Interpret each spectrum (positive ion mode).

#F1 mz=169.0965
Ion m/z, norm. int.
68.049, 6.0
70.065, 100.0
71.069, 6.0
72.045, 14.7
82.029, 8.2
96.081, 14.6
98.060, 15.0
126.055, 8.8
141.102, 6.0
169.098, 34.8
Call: Tentatively Cyclo(-Ala-Pro), CC1N=C(O)C2CCCN2C1=O (C8H12N2O2, [M+H]+). Observed at 0.9 min.
Fragment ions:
  68.049 C4H6N+
  70.065 C4H8N+
  72.045 C3H6NO+
  82.029 C4H4NO+
  96.081 C6H10N+
  98.060 C5H8NO+
  126.055 C6H8NO2+
  141.102 C7H13N2O+
  169.098 precursor
Candidates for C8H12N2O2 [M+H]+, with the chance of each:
  Cyclo(-Ala-Pro), CC1N=C(O)C2CCCN2C1=O, p=0.63
  none of these, p=0.37

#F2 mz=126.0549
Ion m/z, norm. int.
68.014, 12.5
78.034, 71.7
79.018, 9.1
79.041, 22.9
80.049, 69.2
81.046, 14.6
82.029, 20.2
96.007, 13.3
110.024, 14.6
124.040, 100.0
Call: The ion is C6H8NO2+. Possibly formed in the source. Observed at 1.0 min.
Fragment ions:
  68.014 C3H2NO+
  78.034 C5H4N+
  79.018 C5H3O+
  80.049 C5H6N+
  82.029 C4H4NO+
  96.007 C4H2NO2+
  110.024 C5H4NO2+

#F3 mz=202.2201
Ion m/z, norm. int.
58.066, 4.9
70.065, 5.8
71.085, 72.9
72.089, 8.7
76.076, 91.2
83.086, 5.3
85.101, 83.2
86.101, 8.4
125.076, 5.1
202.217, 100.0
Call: No formula scored well. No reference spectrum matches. Observed at 1.0 min.

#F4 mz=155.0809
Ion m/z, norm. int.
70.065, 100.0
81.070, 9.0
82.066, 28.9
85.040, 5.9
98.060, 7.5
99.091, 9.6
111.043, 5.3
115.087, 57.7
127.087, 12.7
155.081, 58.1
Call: Likely Cyclo-prolylglycine, O=C1NCC(=O)N2CCCC12 or a close isomer (C7H10N2O2, [M+H]+). Observed at 0.8 min.
Fragment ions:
  70.065 C4H8N+
  81.070 C6H9+
  82.066 C5H8N+
  85.040 C3H5N2O+
  98.060 C5H8NO+
  99.091 C5H11N2+
  127.087 C6H11N2O+
  155.081 precursor
Candidates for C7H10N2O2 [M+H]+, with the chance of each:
  Cyclo-prolylglycine, O=C1NCC(=O)N2CCCC12, p=0.77
  6,7,8,8a-tetrahydro-4H-pyrrolo[1,2-a]pyrazine-1,3-dione, O=C1CN2CCCC2C(=O)N1, p=0.03
  none of these, p=0.20

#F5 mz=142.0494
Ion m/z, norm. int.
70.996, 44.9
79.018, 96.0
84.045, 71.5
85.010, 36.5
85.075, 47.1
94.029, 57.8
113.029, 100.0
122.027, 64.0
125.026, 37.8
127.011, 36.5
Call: The ion is C6H8NO3+. Some main peaks are unassigned, so the spectrum may be mixed. Observed at 1.0 min.

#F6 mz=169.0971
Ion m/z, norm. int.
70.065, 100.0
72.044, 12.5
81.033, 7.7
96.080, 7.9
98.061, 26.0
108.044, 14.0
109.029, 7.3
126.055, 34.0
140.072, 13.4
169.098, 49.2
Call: Tentatively Cyclo(-Ala-Pro), CC1N=C(O)C2CCCN2C1=O or a related isomer (C8H12N2O2, [M+H]+). Class: Carboxylic acids and derivatives. Observed at 0.9 min.
Fragment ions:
  70.065 C4H8N+
  72.044 C3H6NO+
  81.033 C5H5O+
  96.080 C6H10N+
  98.061 C5H8NO+
  108.044 C6H6NO+
  109.029 C6H5O2+
  126.055 C6H8NO2+
  169.098 precursor
Candidates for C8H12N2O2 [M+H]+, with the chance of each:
  Cyclo(-Ala-Pro), CC1N=C(O)C2CCCN2C1=O, p=0.41
  CN1CC(=O)N2CCCC2C1=O, p=0.04
  none of these, p=0.55

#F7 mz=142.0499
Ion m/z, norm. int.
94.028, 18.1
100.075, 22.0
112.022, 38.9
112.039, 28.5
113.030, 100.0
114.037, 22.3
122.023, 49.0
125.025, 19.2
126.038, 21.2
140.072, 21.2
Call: Best ion formula, uncertain: C6H8NO3+. Some main peaks are unassigned, so the spectrum may be mixed. Observed at 1.0 min.

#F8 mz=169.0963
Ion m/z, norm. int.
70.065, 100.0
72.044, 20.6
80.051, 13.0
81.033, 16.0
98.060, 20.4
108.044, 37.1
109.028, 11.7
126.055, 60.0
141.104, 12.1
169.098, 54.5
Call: Tentatively Cyclo(-Ala-Pro), CC1N=C(O)C2CCCN2C1=O or a related isomer (C8H12N2O2, [M+H]+). Observed at 1.0 min.
Fragment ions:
  70.065 C4H8N+
  72.044 C3H6NO+
  81.033 C5H5O+
  98.060 C5H8NO+
  108.044 C6H6NO+
  109.028 C6H5O2+
  126.055 C6H8NO2+
  169.098 precursor
Candidates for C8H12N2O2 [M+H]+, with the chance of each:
  Cyclo(-Ala-Pro), CC1N=C(O)C2CCCN2C1=O, p=0.41
  CN1CC(=O)N2CCCC2C1=O, p=0.04
  none of these, p=0.55

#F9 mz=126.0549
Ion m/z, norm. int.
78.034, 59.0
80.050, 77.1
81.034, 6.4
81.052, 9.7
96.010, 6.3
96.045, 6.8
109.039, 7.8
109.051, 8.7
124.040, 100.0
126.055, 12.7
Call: The ion is C6H8NO2+. Possibly formed in the source. Observed at 0.9 min.
Fragment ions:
  78.034 C5H4N+
  80.050 C5H6N+
  81.034 C5H5O+
  96.045 C5H6NO+
  126.055 precursor

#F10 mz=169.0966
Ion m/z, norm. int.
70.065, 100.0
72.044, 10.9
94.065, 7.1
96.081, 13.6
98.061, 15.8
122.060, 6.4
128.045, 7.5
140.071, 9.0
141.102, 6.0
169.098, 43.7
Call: Tentatively Cyclo(-Ala-Pro), CC1N=C(O)C2CCCN2C1=O (C8H12N2O2, [M+H]+). Observed at 0.9 min.
Fragment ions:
  70.065 C4H8N+
  72.044 C3H6NO+
  94.065 C6H8N+
  96.081 C6H10N+
  98.061 C5H8NO+
  122.060 C7H8NO+
  140.071 C7H10NO2+
  141.102 C7H13N2O+
  169.098 precursor
Candidates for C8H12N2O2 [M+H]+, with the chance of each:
  Cyclo(-Ala-Pro), CC1N=C(O)C2CCCN2C1=O, p=0.63
  CC1NC(=O)C(=O)N2CCCC12, p=0.04
  CN1CC(=O)C2CCCN2C1=O, p=0.03
  CN1CC(=O)N2CCCC2C1=O, p=0.03
  none of these, p=0.27

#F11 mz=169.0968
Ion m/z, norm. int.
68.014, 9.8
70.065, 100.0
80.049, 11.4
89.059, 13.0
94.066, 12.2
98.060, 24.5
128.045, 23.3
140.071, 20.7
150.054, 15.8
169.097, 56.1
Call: Ion C8H13N2O2+, likely [M+H]+ of C8H12N2O2; structure open. Observed at 0.8 min.
Fragment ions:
  68.014 C3H2NO+
  70.065 C4H8N+
  80.049 C5H6N+
  94.066 C6H8N+
  98.060 C5H8NO+
  140.071 C7H10NO2+
Candidates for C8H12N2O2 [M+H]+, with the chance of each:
  Cyclo(-Ala-Pro), CC1N=C(O)C2CCCN2C1=O, p=0.14
  none of these, p=0.86

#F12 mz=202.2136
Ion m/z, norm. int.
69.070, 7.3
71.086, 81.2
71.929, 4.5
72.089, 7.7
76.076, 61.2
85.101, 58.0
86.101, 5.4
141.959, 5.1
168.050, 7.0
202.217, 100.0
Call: Ion C12H28NO+, likely [M+H]+ of C12H27NO; structure open. Observed at 1.0 min.
Fragment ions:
  69.070 C5H9+
  71.086 C5H11+
  76.076 C3H10NO+
  85.101 C6H13+
  202.217 precursor

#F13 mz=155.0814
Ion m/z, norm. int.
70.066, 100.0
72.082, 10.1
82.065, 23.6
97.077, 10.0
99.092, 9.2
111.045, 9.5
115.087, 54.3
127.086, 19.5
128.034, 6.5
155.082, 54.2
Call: Likely Cyclo-prolylglycine, O=C1NCC(=O)N2CCCC12 or a close isomer (C7H10N2O2, [M+H]+). Observed at 0.8 min.
Fragment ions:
  70.066 C4H8N+
  72.082 C4H10N+
  82.065 C5H8N+
  99.092 C5H11N2+
  111.045 C6H7O2+
  127.086 C6H11N2O+
  155.082 precursor
Candidates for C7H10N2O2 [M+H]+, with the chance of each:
  Cyclo-prolylglycine, O=C1NCC(=O)N2CCCC12, p=0.77
  3-prop-2-enylpiperazine-2,5-dione, C=CCC1NC(=O)CNC1=O, p=0.10
  none of these, p=0.13

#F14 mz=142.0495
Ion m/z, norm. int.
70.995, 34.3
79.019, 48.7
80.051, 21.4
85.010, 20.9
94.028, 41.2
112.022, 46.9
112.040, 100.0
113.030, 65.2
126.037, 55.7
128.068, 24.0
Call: The ion is C6H8NO3+. Some main peaks are unassigned, so the spectrum may be mixed. Observed at 1.0 min.

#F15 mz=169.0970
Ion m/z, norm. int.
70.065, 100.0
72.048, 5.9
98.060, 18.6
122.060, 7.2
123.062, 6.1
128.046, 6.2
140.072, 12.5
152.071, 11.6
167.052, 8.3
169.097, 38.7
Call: Ion C8H13N2O2+, likely [M+H]+ of C8H12N2O2; structure open. Observed at 0.8 min.
Fragment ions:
  70.065 C4H8N+
  98.060 C5H8NO+
  122.060 C7H8NO+
  140.072 C7H10NO2+
  152.071 C8H10NO2+
  169.097 precursor

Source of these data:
Source: Penicillium chrysogenum
Mass spectrometer: impact II
Preparation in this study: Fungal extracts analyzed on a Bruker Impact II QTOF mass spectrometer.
Material: fungal extract
Title: Set of Amazonian fungal strains part 3
